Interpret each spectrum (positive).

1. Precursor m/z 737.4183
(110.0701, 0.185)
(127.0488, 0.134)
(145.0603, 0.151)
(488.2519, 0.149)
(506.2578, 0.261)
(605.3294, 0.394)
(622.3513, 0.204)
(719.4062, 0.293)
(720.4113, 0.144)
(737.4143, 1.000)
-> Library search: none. No formula scored well. Losses from the precursor: H2O to 719.4062. By mass alone: 145.0603 C5H9N2O3+.

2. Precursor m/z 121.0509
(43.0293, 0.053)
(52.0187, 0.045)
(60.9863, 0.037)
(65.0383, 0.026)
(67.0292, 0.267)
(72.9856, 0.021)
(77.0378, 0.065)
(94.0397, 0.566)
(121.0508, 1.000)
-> Likely Purine, c1ncc2nc[nH]c2n1 (C5H4N4, [M+H]+). (p = 0.84).
Possible structures for C5H4N4 [M+H]+ (probability): Purine, c1ncc2nc[nH]c2n1, p=84%; not listed, p=16%
Assigned peaks: 52.0187 C3H2N+ (loss of C2H3N3); 67.0292 C3H3N2+ (loss of C2H2N2); 94.0397 C4H4N3+ (loss of HCN); 121.0508 C5H5N4+ (precursor)

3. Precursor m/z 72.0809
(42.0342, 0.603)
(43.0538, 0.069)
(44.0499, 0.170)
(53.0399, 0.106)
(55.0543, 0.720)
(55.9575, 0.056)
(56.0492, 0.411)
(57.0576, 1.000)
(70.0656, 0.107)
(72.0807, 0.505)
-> Likely formula C4H9N ([M+H]+, ion C4H10N+). (p = 0.97).
Assigned peaks: 42.0342 C2H4N+ (loss of C2H6); 43.0538 C3H7+ (loss of CH3N); 44.0499 C2H6N+ (loss of C2H4); 55.0543 C4H7+ (loss of NH3); 56.0492 C3H6N+ (loss of CH4); 72.0807 C4H10N+ (precursor)

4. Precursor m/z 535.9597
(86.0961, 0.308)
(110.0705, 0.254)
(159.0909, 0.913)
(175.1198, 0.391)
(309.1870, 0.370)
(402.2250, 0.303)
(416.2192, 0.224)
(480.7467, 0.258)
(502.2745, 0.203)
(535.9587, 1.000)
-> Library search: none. No formula scored well. By mass alone: 159.0909 C10H11N2+, 110.0705 C5H8N3+, 86.0961 C5H12N+. Possible markers: 159.0909 (tryptophan immonium), 110.0705 (histidine immonium), 86.0961 (leucine or isoleucine immonium).

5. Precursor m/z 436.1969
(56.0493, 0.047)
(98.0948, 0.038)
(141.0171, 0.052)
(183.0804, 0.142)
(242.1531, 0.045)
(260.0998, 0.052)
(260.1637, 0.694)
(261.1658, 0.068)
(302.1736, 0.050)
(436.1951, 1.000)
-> Best ion formula, uncertain: C22H30NO8+. (p = 0.60).
Possible structures for C22H29NO8 [M+H]+ (probability): Propranolol glucuronide, CC(C)NCC(COc1cccc2ccccc12)OC1OC(C(=O)O)C(O)C(O)C1O, p=10%; not listed, p=90%
Assigned peaks: 56.0493 C3H6N+; 141.0171 C6H5O4+; 183.0804 C13H11O+; 242.1531 C16H20NO+ (loss of C6H10O7); 260.1637 C16H22NO2+ (loss of C6H8O6); 302.1736 C18H24NO3+ (loss of C4H6O5); 436.1951 C22H30NO8+ (precursor)

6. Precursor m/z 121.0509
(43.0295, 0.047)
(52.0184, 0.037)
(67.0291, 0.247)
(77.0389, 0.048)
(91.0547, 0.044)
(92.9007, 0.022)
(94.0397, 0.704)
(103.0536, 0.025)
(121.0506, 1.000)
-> Tentatively Purine, c1ncc2nc[nH]c2n1 (C5H4N4, [M+H]+). The call may need more than this one scan. (p = 0.59).
Possible structures for C5H4N4 [M+H]+ (probability): Purine, c1ncc2nc[nH]c2n1, p=59%; not listed, p=41%
Assigned peaks: 52.0184 C3H2N+ (loss of C2H3N3); 67.0291 C3H3N2+ (loss of C2H2N2); 94.0397 C4H4N3+ (loss of HCN); 121.0506 C5H5N4+ (precursor)

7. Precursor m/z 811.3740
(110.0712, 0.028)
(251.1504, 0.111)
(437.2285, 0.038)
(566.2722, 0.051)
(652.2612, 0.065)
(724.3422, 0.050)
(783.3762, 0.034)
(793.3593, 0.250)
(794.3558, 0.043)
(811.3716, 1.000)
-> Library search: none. No formula scored well. Losses from the precursor: H2O to 793.3593, CO to 783.3762. By mass alone: 110.0712 C5H8N3+.

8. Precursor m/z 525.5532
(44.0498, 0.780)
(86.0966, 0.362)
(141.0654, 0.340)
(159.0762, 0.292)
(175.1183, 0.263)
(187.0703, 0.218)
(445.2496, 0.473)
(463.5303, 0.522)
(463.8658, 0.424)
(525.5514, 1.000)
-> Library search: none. No formula scored well. By mass alone: 159.0762 C6H11N2O3+, 141.0654 C6H9N2O2+, 86.0966 C5H12N+, 44.0498 C2H6N+. Possible markers: 86.0966 (leucine or isoleucine immonium).

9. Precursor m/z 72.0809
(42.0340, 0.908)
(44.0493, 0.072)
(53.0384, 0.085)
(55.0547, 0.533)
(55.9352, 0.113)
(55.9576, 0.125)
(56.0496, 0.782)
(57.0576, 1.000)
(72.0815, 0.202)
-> Likely formula C4H9N ([M+H]+, ion C4H10N+). (p = 0.97).
Assigned peaks: 42.0340 C2H4N+ (loss of C2H6); 44.0493 C2H6N+ (loss of C2H4); 55.0547 C4H7+ (loss of NH3); 56.0496 C3H6N+ (loss of CH4); 72.0815 C4H10N+ (precursor)

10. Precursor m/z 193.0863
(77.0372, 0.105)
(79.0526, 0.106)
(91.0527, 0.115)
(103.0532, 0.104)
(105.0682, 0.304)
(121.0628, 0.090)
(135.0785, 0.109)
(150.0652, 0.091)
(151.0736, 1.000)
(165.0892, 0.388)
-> Ion formula C11H13O3+; adduct and structure open. This ion alone may not settle the call. Much of the strong signal is not assigned to this ion.

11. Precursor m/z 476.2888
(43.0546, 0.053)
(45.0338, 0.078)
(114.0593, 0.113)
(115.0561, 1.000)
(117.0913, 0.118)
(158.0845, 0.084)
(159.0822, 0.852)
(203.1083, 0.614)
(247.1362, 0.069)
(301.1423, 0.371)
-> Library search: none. No formula scored well. By mass alone: 117.0913 C6H13O2+, 45.0338 C2H5O+, 43.0546 C3H7+.

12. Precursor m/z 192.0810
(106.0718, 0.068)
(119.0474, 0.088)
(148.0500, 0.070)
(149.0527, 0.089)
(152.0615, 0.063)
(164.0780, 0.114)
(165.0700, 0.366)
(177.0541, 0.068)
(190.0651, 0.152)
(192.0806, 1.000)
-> Best ion formula, uncertain: C14H10N+.

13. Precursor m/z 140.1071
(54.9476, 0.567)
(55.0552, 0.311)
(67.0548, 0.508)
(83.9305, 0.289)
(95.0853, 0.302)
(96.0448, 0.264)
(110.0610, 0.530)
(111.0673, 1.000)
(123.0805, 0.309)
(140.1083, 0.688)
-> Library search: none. No formula scored well. Losses from the precursor: NH3 to 123.0805, CH3NO to 95.0853. By mass alone: 123.0805 C8H11O+, 96.0448 C5H6NO+, 95.0853 C7H11+, 67.0548 C5H7+.

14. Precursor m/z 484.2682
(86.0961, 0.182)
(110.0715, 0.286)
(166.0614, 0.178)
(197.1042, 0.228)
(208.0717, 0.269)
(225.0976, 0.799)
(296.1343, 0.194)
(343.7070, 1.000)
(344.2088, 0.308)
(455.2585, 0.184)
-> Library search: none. No formula scored well. By mass alone: 86.0961 C5H12N+. Possible markers: 86.0961 (leucine or isoleucine immonium).

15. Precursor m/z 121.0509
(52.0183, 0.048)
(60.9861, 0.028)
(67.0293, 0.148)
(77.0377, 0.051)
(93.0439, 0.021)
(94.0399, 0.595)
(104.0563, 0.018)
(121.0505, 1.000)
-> Likely Purine, c1ncc2nc[nH]c2n1 (C5H4N4, [M+H]+). (p = 0.84).
Possible structures for C5H4N4 [M+H]+ (probability): Purine, c1ncc2nc[nH]c2n1, p=84%; not listed, p=16%
Assigned peaks: 52.0183 C3H2N+ (loss of C2H3N3); 67.0293 C3H3N2+ (loss of C2H2N2); 94.0399 C4H4N3+ (loss of HCN); 121.0505 C5H5N4+ (precursor)

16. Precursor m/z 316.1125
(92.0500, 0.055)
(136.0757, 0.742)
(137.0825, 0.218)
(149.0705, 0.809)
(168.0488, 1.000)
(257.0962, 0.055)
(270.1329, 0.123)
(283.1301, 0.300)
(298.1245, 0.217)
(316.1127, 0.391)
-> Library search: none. No formula scored well. By mass alone: 136.0757 C8H10NO+, 92.0500 C6H6N+. Possible markers: 136.0757 (tyrosine immonium).

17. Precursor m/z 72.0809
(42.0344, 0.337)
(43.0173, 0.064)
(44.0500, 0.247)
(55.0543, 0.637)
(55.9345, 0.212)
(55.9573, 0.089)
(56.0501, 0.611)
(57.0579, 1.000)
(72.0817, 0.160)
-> Likely formula C4H9N ([M+H]+, ion C4H10N+). (p = 0.97).
Assigned peaks: 42.0344 C2H4N+ (loss of C2H6); 44.0500 C2H6N+ (loss of C2H4); 55.0543 C4H7+ (loss of NH3); 56.0501 C3H6N+ (loss of CH4)

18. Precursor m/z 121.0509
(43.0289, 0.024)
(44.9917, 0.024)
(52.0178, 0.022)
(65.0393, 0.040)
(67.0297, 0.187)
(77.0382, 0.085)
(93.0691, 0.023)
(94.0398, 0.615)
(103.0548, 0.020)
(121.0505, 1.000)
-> Likely Purine, c1ncc2nc[nH]c2n1 (C5H4N4, [M+H]+). (p = 0.84).
Possible structures for C5H4N4 [M+H]+ (probability): Purine, c1ncc2nc[nH]c2n1, p=84%; not listed, p=16%
Assigned peaks: 67.0297 C3H3N2+ (loss of C2H2N2); 94.0398 C4H4N3+ (loss of HCN); 121.0505 C5H5N4+ (precursor)

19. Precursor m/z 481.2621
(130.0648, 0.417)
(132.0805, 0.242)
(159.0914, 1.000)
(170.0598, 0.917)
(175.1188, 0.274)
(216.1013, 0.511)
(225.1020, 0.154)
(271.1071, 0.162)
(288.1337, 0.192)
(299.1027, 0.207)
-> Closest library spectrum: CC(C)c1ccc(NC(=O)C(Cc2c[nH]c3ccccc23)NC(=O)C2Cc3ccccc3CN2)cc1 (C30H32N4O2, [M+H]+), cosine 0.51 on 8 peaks; too weak to name it. No formula scored well. By mass alone: 159.0914 C10H11N2+, 132.0805 C9H10N+, 130.0648 C9H8N+. Possible markers: 159.0914 (tryptophan immonium), 130.0648 (indole methylene).

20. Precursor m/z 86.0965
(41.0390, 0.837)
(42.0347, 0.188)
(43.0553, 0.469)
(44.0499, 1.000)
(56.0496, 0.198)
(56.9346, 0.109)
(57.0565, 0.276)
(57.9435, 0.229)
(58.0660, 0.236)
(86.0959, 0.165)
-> Best ion formula, uncertain: C5H12N+. This scan alone may not settle the call. (p = 0.72).
Assigned peaks: 41.0390 C3H5+ (loss of C2H7N); 42.0347 C2H4N+ (loss of C3H8); 44.0499 C2H6N+ (loss of C3H6); 56.0496 C3H6N+ (loss of C2H6); 58.0660 C3H8N+ (loss of C2H4); 86.0959 C5H12N+ (precursor)

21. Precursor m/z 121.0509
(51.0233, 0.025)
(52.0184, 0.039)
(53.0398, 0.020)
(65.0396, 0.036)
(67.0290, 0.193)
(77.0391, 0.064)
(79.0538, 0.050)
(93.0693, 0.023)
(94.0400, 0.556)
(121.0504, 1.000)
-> Likely Purine, c1ncc2nc[nH]c2n1 (C5H4N4, [M+H]+). (p = 0.84).
Possible structures for C5H4N4 [M+H]+ (probability): Purine, c1ncc2nc[nH]c2n1, p=84%; not listed, p=16%
Assigned peaks: 52.0184 C3H2N+ (loss of C2H3N3); 67.0290 C3H3N2+ (loss of C2H2N2); 94.0400 C4H4N3+ (loss of HCN); 121.0504 C5H5N4+ (precursor)

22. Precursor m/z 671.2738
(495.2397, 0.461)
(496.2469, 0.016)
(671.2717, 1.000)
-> Best ion formula, uncertain: C26H48NaO18+. This ion alone may not settle the call. (p = 0.72).
Assigned peaks: 495.2397 C20H40NaO12+ (loss of C6H8O6); 671.2717 C26H48NaO18+ (precursor)

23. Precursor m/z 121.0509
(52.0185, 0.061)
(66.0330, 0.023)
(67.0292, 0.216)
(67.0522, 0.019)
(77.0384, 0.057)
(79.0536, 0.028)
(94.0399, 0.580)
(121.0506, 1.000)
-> Likely Purine, c1ncc2nc[nH]c2n1 (C5H4N4, [M+H]+). (p = 0.84).
Possible structures for C5H4N4 [M+H]+ (probability): Purine, c1ncc2nc[nH]c2n1, p=84%; not listed, p=16%
Assigned peaks: 52.0185 C3H2N+ (loss of C2H3N3); 67.0292 C3H3N2+ (loss of C2H2N2); 94.0399 C4H4N3+ (loss of HCN); 121.0506 C5H5N4+ (precursor)

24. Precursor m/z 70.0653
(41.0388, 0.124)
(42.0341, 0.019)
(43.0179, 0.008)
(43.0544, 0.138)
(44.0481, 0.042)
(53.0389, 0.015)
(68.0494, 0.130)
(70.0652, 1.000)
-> Likely formula C4H7N ([M+H]+, ion C4H8N+). (p = 0.88).
Assigned peaks: 41.0388 C3H5+ (loss of CH3N); 42.0341 C2H4N+ (loss of C2H4); 43.0544 C3H7+ (loss of HCN); 53.0389 C4H5+ (loss of NH3); 70.0652 C4H8N+ (precursor)

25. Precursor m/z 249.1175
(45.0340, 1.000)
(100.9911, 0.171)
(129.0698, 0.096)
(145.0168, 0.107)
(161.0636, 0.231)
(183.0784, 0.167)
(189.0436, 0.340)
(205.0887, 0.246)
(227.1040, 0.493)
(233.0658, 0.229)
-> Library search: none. No formula scored well. By mass alone: 45.0340 C2H5O+.

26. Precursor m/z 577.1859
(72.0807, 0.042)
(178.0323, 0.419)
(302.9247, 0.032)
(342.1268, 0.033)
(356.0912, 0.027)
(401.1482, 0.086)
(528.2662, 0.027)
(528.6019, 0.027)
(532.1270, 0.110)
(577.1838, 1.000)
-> Likely formula C27H32N2O10S ([M+H]+, ion C27H33N2O10S+). (p = 0.73).
Possible structures for C27H32N2O10S [M+H]+ (probability): CC(=O)OC1C(=O)N(CCN(C)C)c2ccccc2SC1c1ccc(OC2OC(C(=O)O)C(O)C(O)C2O)cc1 (in silico), p=11%; not listed, p=89%
Assigned peaks: 72.0807 C4H10N+; 178.0323 C9H8NOS+; 532.1270 C25H26NO10S+ (loss of C2H7N); 577.1838 C27H33N2O10S+ (precursor)

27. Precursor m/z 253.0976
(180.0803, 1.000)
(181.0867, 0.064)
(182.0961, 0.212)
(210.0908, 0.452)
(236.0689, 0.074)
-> Tentatively Oxcarbazepine, NC(=O)N1c2ccccc2CC(=O)c2ccccc21 (C15H12N2O2, [M+H]+). Likely class: Benzazepines. (p = 0.61).
Possible structures for C15H12N2O2 [M+H]+ (probability): Oxcarbazepine, NC(=O)N1c2ccccc2CC(=O)c2ccccc21, p=61%; Carbamazepine-10,11-epoxide, NC(=O)N1c2ccccc2C2OC2c2ccccc21, p=19%; not listed, p=20%
Assigned peaks: 180.0803 C13H10N+ (loss of C2H3NO2); 182.0961 C13H12N+ (loss of C2HNO2); 210.0908 C14H12NO+ (loss of HNCO)

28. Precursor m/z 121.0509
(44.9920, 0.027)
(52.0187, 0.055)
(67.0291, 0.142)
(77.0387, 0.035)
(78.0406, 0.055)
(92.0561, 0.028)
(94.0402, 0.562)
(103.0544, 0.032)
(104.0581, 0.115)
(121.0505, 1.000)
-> Tentatively Purine, c1ncc2nc[nH]c2n1 (C5H4N4, [M+H]+). The call may need more than this one scan. (p = 0.59).
Possible structures for C5H4N4 [M+H]+ (probability): Purine, c1ncc2nc[nH]c2n1, p=59%; not listed, p=41%
Assigned peaks: 52.0187 C3H2N+ (loss of C2H3N3); 67.0291 C3H3N2+ (loss of C2H2N2); 94.0402 C4H4N3+ (loss of HCN); 121.0505 C5H5N4+ (precursor)

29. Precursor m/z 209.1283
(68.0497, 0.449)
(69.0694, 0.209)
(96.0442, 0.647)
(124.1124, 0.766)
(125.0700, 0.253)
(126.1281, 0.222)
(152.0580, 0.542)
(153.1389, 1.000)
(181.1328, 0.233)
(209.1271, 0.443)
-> Best ion formula, uncertain: C11H17N2O2+. (p = 0.78).
Assigned peaks: 68.0497 C4H6N+ (loss of C7H11NO2); 69.0694 C5H9+ (loss of C6H8N2O2); 96.0442 C5H6NO+ (loss of C6H11NO); 124.1124 C8H14N+ (loss of C3H3NO2); 125.0700 C6H9N2O+ (loss of C5H8O); 126.1281 C8H16N+ (loss of C3HNO2); 152.0580 C7H8N2O2+•; 153.1389 C9H17N2+ (loss of C2O2); 181.1328 C10H17N2O+ (loss of CO); 209.1271 C11H17N2O2+ (precursor)

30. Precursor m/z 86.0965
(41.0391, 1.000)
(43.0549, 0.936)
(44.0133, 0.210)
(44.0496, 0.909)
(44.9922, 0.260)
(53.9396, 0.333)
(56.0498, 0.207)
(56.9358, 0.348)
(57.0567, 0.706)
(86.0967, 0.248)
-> Likely formula C5H11N ([M+H]+, ion C5H12N+). (p = 0.83).
Possible structures for C5H11N [M+H]+ (probability): 1-propylaziridine, CCCN1CC1, p=5%; 3-methylbutan-1-imine, CC(C)CC=N, p=5%; pentan-2-imine, CCCC(C)=N, p=4%; not listed, p=86%
Assigned peaks: 41.0391 C3H5+ (loss of C2H7N); 43.0549 C3H7+ (loss of C2H5N); 44.0496 C2H6N+ (loss of C3H6); 56.0498 C3H6N+ (loss of C2H6); 86.0967 C5H12N+ (precursor)

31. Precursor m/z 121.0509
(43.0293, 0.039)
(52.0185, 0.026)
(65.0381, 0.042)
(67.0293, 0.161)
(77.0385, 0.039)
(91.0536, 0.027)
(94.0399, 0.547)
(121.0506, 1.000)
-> Likely Purine, c1ncc2nc[nH]c2n1 (C5H4N4, [M+H]+). (p = 0.84).
Possible structures for C5H4N4 [M+H]+ (probability): Purine, c1ncc2nc[nH]c2n1, p=84%; not listed, p=16%
Assigned peaks: 52.0185 C3H2N+ (loss of C2H3N3); 67.0293 C3H3N2+ (loss of C2H2N2); 94.0399 C4H4N3+ (loss of HCN); 121.0506 C5H5N4+ (precursor)

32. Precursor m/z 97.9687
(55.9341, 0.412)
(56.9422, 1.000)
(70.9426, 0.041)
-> Reads as inorganic or metal-containing ion. (p = 0.80).

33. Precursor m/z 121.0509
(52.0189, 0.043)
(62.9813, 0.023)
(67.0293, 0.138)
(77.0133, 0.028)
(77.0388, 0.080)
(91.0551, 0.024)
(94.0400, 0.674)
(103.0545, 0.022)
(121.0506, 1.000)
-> Tentatively Purine, c1ncc2nc[nH]c2n1 (C5H4N4, [M+H]+). The call may need more than this one scan. (p = 0.59).
Possible structures for C5H4N4 [M+H]+ (probability): Purine, c1ncc2nc[nH]c2n1, p=59%; not listed, p=41%
Assigned peaks: 52.0189 C3H2N+ (loss of C2H3N3); 67.0293 C3H3N2+ (loss of C2H2N2); 77.0133 C4HN2+ (loss of CH4N2); 94.0400 C4H4N3+ (loss of HCN); 121.0506 C5H5N4+ (precursor)

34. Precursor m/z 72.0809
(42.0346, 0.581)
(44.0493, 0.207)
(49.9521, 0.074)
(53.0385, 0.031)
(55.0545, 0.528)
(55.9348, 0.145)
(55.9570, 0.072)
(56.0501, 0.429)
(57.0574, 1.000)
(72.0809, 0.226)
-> Ion formula C4H10N+; adduct and structure open. Possibly formed in the source. (p = 0.97).
Assigned peaks: 42.0346 C2H4N+ (loss of C2H6); 44.0493 C2H6N+ (loss of C2H4); 55.0545 C4H7+ (loss of NH3); 56.0501 C3H6N+ (loss of CH4); 72.0809 C4H10N+ (precursor)

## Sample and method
Organism or sample type: Homo sapiens
MS platform: 6545 Q-TOF LC/MS
Dose: 40 uL injection
Dataset: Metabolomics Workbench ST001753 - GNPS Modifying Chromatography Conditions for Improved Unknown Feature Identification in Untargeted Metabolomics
Keywords: GNPS
